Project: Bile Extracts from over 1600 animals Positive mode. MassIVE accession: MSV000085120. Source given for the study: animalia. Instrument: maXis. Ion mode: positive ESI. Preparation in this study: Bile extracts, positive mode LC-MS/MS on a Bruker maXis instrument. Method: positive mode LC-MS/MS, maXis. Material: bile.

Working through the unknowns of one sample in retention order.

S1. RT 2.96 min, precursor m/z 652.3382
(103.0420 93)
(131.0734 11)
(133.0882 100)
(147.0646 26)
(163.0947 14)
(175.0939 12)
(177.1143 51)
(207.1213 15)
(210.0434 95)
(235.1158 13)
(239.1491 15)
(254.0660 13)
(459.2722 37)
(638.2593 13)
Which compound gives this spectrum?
Tentative composition C26H54NO17+. Another ion of the same compound would help confirm this.
Fragment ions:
  254.0660 C11H12NO6+
  239.1491 C10H23O6+
  235.1158 C10H19O6+
  207.1213 C9H19O5+
  177.1143 C11H15NO+•
  147.0646 C6H11O4+

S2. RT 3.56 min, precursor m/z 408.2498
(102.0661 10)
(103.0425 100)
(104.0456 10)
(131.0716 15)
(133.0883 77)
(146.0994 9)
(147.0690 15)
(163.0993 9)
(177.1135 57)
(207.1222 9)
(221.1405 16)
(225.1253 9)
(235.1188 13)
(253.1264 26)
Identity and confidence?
[M+H]+ of C22H29N7O; a weak lead is Cc1cc(N2CCOCC2)ccc1Nc1nc(NC2CCCCC2)c2[nH]cnc2n1 or something close to it.
Fragment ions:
  235.1188 C9H13N7O+•
  131.0716 C9H9N+•
  103.0425 C7H5N+•
  102.0661 C3H8N3O+
Ranked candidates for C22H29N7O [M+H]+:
  Cc1cc(N2CCOCC2)ccc1Nc1nc(NC2CCCCC2)c2[nH]cnc2n1, p=0.47
  not listed, p=0.53

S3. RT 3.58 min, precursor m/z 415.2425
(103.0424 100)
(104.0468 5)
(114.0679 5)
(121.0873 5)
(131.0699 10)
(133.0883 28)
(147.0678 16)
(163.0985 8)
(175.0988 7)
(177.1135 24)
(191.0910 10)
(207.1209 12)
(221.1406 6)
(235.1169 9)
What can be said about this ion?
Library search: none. Formula candidates: C20H35N2O7+, score 0.10.
